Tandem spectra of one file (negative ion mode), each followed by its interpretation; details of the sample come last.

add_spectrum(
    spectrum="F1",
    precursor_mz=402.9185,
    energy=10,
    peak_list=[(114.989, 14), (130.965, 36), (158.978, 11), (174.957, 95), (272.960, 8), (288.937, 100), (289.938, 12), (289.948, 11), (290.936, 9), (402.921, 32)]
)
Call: Likely inorganic or metal-containing ion. RT = 40 s

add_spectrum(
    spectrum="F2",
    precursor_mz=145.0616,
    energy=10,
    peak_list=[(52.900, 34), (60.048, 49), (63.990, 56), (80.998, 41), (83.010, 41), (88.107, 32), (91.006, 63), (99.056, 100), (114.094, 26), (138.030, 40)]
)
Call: Neutral losses: CH2O2 to 99.056. RT = 46 s

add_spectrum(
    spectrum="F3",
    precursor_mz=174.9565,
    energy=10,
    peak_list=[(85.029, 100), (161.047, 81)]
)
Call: Likely inorganic or metal-containing ion. This scan alone may not settle the call. RT = 46 s

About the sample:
MS platform: Waters SYNAPT G2-S
